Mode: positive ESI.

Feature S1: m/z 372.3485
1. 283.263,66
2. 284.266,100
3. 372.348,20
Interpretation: Composition C22H46NO3+; not identified further. Much of the strong signal is not assigned to this ion. It comes off at 22.2 min.

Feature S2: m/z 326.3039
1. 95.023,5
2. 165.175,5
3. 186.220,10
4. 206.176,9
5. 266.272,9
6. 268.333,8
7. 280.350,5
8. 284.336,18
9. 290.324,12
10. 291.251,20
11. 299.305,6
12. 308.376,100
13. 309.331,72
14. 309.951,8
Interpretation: Best ion formula, uncertain: C20H40NO2+. Much of the strong signal is not assigned to this ion. It comes off at 22.5 min.

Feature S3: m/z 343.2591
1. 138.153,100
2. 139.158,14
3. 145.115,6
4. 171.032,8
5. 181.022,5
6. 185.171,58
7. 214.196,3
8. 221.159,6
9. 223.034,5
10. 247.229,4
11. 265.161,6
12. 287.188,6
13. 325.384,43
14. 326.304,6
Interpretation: Best ion formula, uncertain: C21H36NaO2+. This ion alone may not settle the call. Much of the strong signal is not assigned to this ion. It comes off at 21.7 min.

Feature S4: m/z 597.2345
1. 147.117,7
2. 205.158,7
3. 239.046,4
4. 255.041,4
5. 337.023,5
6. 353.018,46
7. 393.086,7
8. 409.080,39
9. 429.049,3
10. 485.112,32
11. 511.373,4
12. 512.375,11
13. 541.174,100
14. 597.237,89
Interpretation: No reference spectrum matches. No formula scored well. Mass differences fit C4H8 to 541.174. Fragments with one fitting formula: 147.117 C11H15+. It comes off at 24.5 min.

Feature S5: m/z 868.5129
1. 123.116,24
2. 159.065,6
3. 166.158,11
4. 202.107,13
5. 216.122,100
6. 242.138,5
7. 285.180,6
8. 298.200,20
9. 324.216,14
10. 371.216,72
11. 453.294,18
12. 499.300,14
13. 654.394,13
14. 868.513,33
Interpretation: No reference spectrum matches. No formula scored well. Fragments with one fitting formula: 166.158 C11H20N+, 123.116 C9H15+. It comes off at 21.5 min.

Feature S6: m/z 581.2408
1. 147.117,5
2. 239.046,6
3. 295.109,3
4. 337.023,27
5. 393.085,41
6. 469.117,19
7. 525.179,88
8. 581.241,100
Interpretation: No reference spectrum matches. No formula scored well. Mass differences fit C4H8 to 525.179. Fragments with one fitting formula: 147.117 C11H15+. It comes off at 24.9 min.

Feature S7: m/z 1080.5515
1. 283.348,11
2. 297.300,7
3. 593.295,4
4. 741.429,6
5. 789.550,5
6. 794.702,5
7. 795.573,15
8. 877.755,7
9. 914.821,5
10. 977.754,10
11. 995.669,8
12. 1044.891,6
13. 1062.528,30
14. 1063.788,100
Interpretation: Best ion formula, uncertain: C51H86NO23+. It comes off at 24.5 min.

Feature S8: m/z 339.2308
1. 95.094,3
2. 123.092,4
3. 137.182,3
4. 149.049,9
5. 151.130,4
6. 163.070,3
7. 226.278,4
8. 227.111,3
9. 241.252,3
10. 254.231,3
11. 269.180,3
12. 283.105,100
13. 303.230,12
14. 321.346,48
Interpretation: Composition C23H31O2+; not identified further. This scan alone may not settle the call. Much of the strong signal is not assigned to this ion. It comes off at 24.8 min.

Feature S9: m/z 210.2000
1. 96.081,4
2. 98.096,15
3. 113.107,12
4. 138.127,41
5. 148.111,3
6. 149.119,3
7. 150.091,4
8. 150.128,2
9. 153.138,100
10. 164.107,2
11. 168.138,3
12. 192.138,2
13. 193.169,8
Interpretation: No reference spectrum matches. No formula scored well. It comes off at 24.4 min.

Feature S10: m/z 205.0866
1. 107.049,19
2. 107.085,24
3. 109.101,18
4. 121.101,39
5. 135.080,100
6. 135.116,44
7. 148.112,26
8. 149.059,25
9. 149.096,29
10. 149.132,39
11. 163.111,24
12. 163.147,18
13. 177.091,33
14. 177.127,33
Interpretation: Composition C12H13O3+; not identified further. It comes off at 22.2 min.

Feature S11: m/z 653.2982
1. 181.026,9 = C5H10O5P+
2. 229.062,3
3. 283.109,7 = C14H20O4P+
4. 285.124,3
5. 313.119,21 = C15H22O5P+
6. 337.155,4
7. 367.166,17
8. 369.182,72 = C19H30O5P+
9. 541.173,13 = C25H35O9P2+
10. 569.242,4 = C28H43O8P2+ loss of C5H8O
11. 579.225,2
12. 597.236,98 = C29H43O9P2+ loss of C4H8
13. 653.298,100 = C33H51O9P2+ (precursor)
Interpretation: Best ion formula, uncertain: C33H51O9P2+. Estimated probability 0.58. It comes off at 22.0 min.

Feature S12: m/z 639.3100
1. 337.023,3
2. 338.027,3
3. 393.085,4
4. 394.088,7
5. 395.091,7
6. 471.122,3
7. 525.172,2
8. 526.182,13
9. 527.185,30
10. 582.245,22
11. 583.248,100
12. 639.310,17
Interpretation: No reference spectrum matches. No formula scored well. Mass differences fit C4H8 to 583.248. It comes off at 24.2 min.

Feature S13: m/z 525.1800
1. 141.070,1
2. 227.047,1
3. 239.047,9 = C11H12O4P+
4. 240.050,1
5. 283.110,1
6. 295.110,1
7. 337.024,5 = C11H15O8P2+
8. 393.087,2
9. 413.056,3 = C17H19O8P2+
10. 469.118,39 = C21H27O8P2+ loss of C4H8
11. 470.122,9
12. 525.181,100 = C25H35O8P2+ (precursor)
Interpretation: C25H35O8P2+; most likely C25H34O8P2 as [M+H]+. No structure assigned. Estimated probability 0.75. It comes off at 24.2 min.
Ranked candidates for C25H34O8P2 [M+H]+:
- CC(C)(C)c1ccc(OP2(=O)OCC3(CO2)COP(=O)(Oc2ccc(C(C)(C)C)cc2)OC3)cc1 (in silico): 0.12
- CC(C)(C)c1ccccc1OP1(=O)OCC2(CO1)COP(=O)(Oc1ccccc1C(C)(C)C)OC2 (in silico): 0.05
- other: 0.83

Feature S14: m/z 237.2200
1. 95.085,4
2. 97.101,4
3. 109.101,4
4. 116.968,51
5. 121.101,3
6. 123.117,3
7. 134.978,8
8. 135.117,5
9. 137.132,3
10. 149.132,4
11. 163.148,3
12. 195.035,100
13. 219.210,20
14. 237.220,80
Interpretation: Composition C16H29O+; not identified further. Much of the strong signal is not assigned to this ion. It comes off at 22.4 min.

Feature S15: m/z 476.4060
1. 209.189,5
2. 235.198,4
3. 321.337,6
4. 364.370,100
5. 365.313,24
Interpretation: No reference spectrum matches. Tentative formulas, best first: C30H54NO3+ 0.29. It comes off at 22.4 min.

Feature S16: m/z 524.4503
1. 97.101,11 = C7H13+
2. 104.107,12
3. 111.117,6 = C8H15+
4. 117.091,6 = C6H13O2+
5. 133.086,100
6. 167.980,5
7. 177.112,19
8. 184.073,24
9. 300.170,5
10. 309.278,6
11. 356.233,8
12. 384.227,18
13. 440.291,10
14. 463.218,12
Interpretation: [M+NH4]+ of C28H58O7; a weak lead is CCCCCCCCCCCCCCCCOCCOCCOCCOCCOCCOCCO or something close to it. Likely class: Organooxygen compounds. Estimated probability 0.52. It comes off at 22.7 min.
Ranked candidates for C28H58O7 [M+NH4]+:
- CCCCCCCCCCCCCCCCOCCOCCOCCOCCOCCOCCO: 0.26
- other: 0.74

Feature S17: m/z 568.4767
1. 97.101,9 = C7H13+
2. 100.112,2
3. 111.117,6 = C8H15+
4. 117.091,8 = C6H13O2+
5. 133.086,100
6. 177.112,18
7. 215.127,12 = C11H19O4+
8. 269.247,14 = C17H33O2+
9. 309.278,13 = C20H37O2+
Interpretation: [M+NH4]+ of C30H62O8; a weak lead is CCCCCCCCCCCCCCCCOCCOCCOCCOCCOCCOCCOCCO or something close to it. Likely class: Organooxygen compounds. Estimated probability 0.60. It comes off at 22.6 min.
Ranked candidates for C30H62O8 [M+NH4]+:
- CCCCCCCCCCCCCCCCOCCOCCOCCOCCOCCOCCOCCO: 0.60
- other: 0.40

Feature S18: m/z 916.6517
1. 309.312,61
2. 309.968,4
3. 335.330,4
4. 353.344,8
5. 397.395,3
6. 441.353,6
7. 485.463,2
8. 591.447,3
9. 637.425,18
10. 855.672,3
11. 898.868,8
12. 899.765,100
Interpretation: Best ion formula, uncertain: C46H94NO16+. This scan alone may not settle the call. Much of the strong signal is not assigned to this ion. It comes off at 24.1 min.

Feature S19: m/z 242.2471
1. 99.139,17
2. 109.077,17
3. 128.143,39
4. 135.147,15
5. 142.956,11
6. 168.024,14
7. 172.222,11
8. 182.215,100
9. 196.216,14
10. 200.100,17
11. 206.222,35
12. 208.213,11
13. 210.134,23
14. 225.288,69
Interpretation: Best ion formula, uncertain: C15H32NO+. Much of the strong signal is not assigned to this ion. It comes off at 22.5 min.

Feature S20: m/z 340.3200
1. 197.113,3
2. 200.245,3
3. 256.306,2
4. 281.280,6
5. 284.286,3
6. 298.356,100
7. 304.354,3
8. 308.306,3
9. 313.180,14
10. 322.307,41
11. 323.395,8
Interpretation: Best ion formula, uncertain: C21H42NO2+. Much of the strong signal is not assigned to this ion. It comes off at 23.0 min.

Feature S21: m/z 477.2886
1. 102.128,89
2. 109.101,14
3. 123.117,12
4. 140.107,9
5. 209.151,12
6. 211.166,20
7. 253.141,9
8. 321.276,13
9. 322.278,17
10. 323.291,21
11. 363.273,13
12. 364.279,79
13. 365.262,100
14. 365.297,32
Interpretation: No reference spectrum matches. No formula scored well. Fragments with one fitting formula: 123.117 C9H15+, 109.101 C8H13+, 102.128 C6H16N+. It comes off at 24.8 min.

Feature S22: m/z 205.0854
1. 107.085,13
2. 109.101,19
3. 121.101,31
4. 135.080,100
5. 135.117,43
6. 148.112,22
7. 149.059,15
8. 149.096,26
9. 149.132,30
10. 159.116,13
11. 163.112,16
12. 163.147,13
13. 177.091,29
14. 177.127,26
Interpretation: Composition C12H13O3+; not identified further. It comes off at 23.2 min.

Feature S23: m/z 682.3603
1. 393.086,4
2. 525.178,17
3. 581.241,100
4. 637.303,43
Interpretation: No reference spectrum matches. Tentative formulas, best first: C31H56NO15+ 0.42. Mass differences fit C2H7N to 637.303. It comes off at 24.3 min.

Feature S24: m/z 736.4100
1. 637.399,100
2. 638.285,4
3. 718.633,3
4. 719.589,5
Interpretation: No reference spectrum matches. Tentative formulas, best first: C35H62NO15+ 0.11. It comes off at 24.4 min.

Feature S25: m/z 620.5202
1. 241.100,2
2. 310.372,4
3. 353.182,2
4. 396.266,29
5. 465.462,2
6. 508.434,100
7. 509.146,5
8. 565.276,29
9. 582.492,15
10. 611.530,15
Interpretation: Likely inorganic or metal-containing ion. This scan alone may not settle the call. Estimated probability 0.71. It comes off at 22.5 min.

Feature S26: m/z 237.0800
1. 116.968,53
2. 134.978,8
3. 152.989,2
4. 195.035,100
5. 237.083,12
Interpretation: Likely calcium adduct ion: CaC8H21O3S+. Estimated probability 0.93. It comes off at 21.4 min.

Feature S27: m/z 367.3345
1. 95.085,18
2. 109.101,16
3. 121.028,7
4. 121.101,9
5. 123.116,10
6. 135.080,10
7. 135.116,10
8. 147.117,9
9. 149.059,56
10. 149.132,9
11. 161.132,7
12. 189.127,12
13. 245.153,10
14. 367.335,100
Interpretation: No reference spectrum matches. No formula scored well. Fragments with one fitting formula: 161.132 C12H17+, 149.132 C11H17+, 147.117 C11H15+, 135.116 C10H15+, 123.116 C9H15+, 121.101 C9H13+, 109.101 C8H13+, 95.085 C7H11+. It comes off at 21.4 min.

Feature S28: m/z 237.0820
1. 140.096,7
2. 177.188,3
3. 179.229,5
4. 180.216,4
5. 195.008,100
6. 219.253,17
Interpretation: Likely calcium adduct ion: CaC8H21O3S+. This scan alone may not settle the call. Estimated probability 0.91. It comes off at 23.6 min.

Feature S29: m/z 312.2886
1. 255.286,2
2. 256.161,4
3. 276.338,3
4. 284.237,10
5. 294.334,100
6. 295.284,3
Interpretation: Best ion formula, uncertain: C19H38NO2+. Much of the strong signal is not assigned to this ion. It comes off at 22.8 min.

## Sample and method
Sample origin: Homo sapiens
Instrument: LTQ Orbitrap Velos
Method: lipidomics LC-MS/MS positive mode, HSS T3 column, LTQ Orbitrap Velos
Material: primary human airway epithelial cells
Treatment: mock infection
Time: 48 h
Data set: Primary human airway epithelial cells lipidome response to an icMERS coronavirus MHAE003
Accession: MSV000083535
